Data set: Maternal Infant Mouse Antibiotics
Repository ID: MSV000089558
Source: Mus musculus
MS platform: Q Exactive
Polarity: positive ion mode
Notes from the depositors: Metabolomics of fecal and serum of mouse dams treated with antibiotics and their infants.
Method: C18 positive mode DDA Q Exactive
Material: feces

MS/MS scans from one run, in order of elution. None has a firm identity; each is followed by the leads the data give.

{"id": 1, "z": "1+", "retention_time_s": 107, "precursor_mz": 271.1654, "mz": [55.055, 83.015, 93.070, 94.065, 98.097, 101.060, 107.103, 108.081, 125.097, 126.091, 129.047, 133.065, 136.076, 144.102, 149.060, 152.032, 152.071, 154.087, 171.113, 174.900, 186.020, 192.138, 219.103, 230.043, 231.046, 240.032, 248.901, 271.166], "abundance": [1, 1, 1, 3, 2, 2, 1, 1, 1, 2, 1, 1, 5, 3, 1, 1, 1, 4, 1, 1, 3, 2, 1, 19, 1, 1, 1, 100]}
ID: Ion formula probably C13H23N2O4+. This ion alone may not settle the call. Estimated probability 0.61.
Peak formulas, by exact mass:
271.166 = precursor
192.138 = C12H18NO+
171.113 = C8H15N2O2+
154.087 = C8H12NO2+
149.060 = C9H9O2+
144.102 = C7H14NO2+
136.076 = C8H10NO+
133.065 = C9H9O+
126.091 = C7H12NO+
108.081 = C7H10N+
101.060 = C5H9O2+
98.097 = C6H12N+
94.065 = C6H8N+
93.070 = C7H9+
55.055 = C4H7+

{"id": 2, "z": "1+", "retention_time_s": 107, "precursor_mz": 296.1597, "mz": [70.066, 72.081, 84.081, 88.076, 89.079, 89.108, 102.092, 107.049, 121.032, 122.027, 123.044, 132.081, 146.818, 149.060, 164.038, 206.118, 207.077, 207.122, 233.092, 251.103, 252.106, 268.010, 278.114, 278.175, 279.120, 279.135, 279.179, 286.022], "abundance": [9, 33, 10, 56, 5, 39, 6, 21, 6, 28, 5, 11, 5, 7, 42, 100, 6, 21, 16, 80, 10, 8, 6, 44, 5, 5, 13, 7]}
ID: Losses from the precursor: C2H7N to 251.103. Low-mass fragments fit 132.081 C9H10N+, 107.049 C7H7O+, 102.092 C5H12NO+, 89.108 C4H13N2+, 88.076 C4H10NO+, 84.081 C5H10N+, 72.081 C4H10N+, 70.066 C4H8N+.

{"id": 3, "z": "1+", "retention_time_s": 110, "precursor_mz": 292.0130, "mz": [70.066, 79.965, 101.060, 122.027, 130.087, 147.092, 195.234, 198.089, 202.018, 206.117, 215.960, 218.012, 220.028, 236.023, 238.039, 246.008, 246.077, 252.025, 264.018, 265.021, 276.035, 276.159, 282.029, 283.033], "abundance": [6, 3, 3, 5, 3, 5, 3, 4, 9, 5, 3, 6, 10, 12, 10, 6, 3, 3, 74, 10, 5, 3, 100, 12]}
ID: Reads as metal adduct ion. Estimated probability 0.54.

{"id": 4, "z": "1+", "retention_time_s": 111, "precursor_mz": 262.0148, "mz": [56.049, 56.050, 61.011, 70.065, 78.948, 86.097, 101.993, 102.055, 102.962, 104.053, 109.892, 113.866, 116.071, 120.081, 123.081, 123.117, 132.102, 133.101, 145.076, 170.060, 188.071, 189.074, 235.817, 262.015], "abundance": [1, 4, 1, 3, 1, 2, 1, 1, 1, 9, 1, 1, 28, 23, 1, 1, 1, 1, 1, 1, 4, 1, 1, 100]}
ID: Low-mass fragments fit 56.050 C3H6N+.

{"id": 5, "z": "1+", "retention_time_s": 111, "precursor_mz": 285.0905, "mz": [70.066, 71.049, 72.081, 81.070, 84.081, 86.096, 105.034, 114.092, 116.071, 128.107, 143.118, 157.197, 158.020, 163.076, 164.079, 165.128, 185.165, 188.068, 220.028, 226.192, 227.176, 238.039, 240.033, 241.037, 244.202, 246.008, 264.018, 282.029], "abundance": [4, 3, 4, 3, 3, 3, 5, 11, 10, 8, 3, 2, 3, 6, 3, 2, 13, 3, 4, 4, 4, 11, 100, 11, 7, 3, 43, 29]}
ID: Losses from the precursor: C2H7N to 240.033. Low-mass fragments fit 128.107 C7H14NO+, 116.071 C5H10NO2+, 114.092 C6H12NO+.

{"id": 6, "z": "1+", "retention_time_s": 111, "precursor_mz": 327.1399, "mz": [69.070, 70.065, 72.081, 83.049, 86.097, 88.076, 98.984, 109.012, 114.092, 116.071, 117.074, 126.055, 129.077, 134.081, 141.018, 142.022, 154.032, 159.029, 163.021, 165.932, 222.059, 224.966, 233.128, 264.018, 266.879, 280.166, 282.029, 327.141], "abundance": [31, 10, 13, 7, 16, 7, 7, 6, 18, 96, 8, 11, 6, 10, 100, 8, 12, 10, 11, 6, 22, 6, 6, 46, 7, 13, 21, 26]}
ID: Low-mass fragments fit 159.029 C6H7O5+, 134.081 C5H12NO3+, 126.055 C6H8NO2+, 116.071 C5H10NO2+, 114.092 C6H12NO+, 88.076 C4H10NO+, 86.097 C5H12N+, 83.049 C5H7O+, 72.081 C4H10N+, 70.065 C4H8N+, 69.070 C5H9+. Possible markers: 86.097 (leucine or isoleucine immonium).

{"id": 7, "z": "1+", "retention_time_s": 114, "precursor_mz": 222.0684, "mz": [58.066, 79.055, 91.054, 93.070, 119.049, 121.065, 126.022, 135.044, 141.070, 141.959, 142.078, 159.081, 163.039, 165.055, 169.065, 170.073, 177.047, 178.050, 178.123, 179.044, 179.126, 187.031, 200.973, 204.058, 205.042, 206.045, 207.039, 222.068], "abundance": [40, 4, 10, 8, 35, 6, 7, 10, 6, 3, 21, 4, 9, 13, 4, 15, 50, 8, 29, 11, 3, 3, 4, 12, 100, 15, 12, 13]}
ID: Likely formula C12H12ClNO ([M+H]+, ion C12H13ClNO+). Estimated probability 0.86.
Peak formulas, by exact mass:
222.068 = precursor
205.042 = C12H10ClO+
204.058 = C12H11ClN+
177.047 = C11H10Cl+
159.081 = C11H11O+
142.078 = C11H10+•
141.070 = C11H9+
121.065 = C8H9O+
119.049 = C8H7O+
93.070 = C7H9+
91.054 = C7H7+
79.055 = C6H7+
58.066 = C3H8N+
Structure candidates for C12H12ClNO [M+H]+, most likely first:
Dehydronorketamine, NC1(c2ccccc2Cl)CCC=CC1=O 0.47
3-(2-aminoethyl)-7-chloronaphthalen-1-ol, NCCc1cc(O)c2cc(Cl)ccc2c1 0.07
something else 0.46

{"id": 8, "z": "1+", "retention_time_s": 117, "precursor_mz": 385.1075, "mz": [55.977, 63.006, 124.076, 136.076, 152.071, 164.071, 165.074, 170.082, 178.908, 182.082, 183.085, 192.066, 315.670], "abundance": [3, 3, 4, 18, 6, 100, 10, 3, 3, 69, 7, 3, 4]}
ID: Low-mass fragments fit 152.071 C8H10NO2+, 136.076 C8H10NO+. Possible markers: 136.076 (tyrosine immonium).

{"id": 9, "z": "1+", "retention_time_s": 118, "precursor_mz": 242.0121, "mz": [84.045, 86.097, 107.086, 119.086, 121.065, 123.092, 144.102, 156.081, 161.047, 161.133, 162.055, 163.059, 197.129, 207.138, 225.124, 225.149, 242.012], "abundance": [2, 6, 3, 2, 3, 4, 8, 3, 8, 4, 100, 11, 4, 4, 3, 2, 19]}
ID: Losses from the precursor: SO3 to 162.055. Candidate ion formulas, none certain: C9H8NO5S+, score 0.38.

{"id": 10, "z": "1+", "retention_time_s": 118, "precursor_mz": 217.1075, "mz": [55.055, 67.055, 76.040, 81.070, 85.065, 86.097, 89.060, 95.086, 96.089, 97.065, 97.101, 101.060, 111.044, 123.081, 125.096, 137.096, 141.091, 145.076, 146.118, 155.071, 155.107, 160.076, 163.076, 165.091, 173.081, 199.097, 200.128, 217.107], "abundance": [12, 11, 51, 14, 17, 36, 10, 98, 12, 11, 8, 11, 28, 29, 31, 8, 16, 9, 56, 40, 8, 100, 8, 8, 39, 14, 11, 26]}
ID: Losses from the precursor: H2O to 199.097, C5H8O4 to 85.065, C6H10O5 to 55.055. Low-mass fragments fit 173.081 C8H13O4+, 155.107 C9H15O2+, 155.071 C8H11O3+, 145.076 C9H9N2+, 141.091 C8H13O2+, 137.096 C9H13O+, 125.096 C8H13O+, 123.081 C8H11O+, 111.044 C6H7O2+, 101.060 C5H9O2+, 97.101 C7H13+, 97.065 C6H9O+, 95.086 C7H11+, 89.060 C4H9O2+, 86.097 C5H12N+, 85.065 C5H9O+, 81.070 C6H9+, 67.055 C5H7+, 55.055 C4H7+. Possible markers: 86.097 (leucine or isoleucine immonium).

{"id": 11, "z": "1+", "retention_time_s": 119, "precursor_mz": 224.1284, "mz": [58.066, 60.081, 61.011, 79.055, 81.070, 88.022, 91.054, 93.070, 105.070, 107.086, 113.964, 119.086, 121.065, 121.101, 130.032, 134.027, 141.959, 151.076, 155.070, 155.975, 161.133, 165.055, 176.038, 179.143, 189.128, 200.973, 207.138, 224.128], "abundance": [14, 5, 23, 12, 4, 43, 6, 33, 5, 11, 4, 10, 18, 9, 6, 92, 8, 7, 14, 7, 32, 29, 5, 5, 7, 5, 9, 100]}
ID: Ion formula probably C12H18NO3+. This scan alone may not settle the call.

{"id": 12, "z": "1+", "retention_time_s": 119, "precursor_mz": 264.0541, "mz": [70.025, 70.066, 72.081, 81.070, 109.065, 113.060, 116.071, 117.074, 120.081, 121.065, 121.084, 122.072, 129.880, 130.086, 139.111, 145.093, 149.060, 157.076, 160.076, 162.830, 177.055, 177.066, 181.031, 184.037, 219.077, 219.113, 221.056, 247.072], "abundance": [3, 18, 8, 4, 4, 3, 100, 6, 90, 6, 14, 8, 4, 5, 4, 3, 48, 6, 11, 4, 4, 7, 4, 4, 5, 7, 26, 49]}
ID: Ion formula probably C9H14NO6S+. This ion alone may not settle the call. Estimated probability 0.71.
Peak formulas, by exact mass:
121.065 = C8H9O+

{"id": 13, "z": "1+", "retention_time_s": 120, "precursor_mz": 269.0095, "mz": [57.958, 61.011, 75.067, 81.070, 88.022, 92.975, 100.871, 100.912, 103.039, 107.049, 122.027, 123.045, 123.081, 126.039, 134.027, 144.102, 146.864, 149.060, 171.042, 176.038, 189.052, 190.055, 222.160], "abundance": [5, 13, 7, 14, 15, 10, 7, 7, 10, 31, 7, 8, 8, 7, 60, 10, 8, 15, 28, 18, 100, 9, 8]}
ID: Ion formula probably C9H10NaO6S+. Estimated probability 0.72.
Peak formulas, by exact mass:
189.052 = C9H10NaO3+
171.042 = C9H8NaO2+
123.045 = C7H7O2+
107.049 = C7H7O+
103.039 = C4H7O3+
81.070 = C6H9+
61.011 = C2H5S+
Structure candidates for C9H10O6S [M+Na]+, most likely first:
Paeonol sulfate, COc1ccc(C(C)=O)c(OS(=O)(=O)O)c1 0.13
something else 0.87

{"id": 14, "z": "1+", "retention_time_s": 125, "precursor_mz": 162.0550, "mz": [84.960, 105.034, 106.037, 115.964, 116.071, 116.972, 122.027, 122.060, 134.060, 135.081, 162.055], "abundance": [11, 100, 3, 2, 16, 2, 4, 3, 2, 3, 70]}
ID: Ion formula C9H8NO2+; adduct and structure open. This scan alone may not settle the call. Estimated probability 0.96.
Peak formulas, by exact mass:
162.055 = precursor
105.034 = C7H5O+

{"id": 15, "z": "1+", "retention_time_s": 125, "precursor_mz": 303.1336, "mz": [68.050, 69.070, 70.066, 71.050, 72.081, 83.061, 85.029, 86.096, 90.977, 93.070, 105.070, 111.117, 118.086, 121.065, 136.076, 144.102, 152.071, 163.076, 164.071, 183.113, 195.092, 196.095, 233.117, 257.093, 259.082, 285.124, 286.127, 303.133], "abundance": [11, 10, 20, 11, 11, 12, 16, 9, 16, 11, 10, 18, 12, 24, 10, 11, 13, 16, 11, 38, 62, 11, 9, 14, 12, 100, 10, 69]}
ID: Losses from the precursor: H2O to 285.124, C2H6O to 257.093. Candidate ion formulas, none certain: C16H19N2O4+, score 0.83. If right, neutral C16H18N2O4, [M+H]+. Assuming C16H19N2O4+: fragment formulas: 285.124 C16H17N2O3+, 257.093 C14H13N2O3+, 233.117 C14H17O3+, 195.092 C13H11N2+, 183.113 C9H15N2O2+, 164.071 C9H10NO2+, 163.076 C10H11O2+, 152.071 C8H10NO2+, 144.102 C7H14NO2+, 136.076 C8H10NO+, 121.065 C8H9O+, 118.086 C5H12NO2+, 111.117 C8H15+, 105.070 C8H9+, 93.070 C7H9+, 86.096 C5H12N+, 85.029 C4H5O2+, 83.061 C4H7N2+, 72.081 C4H10N+, 71.050 C4H7O+, 70.066 C4H8N+, 69.070 C5H9+, 68.050 C4H6N+.
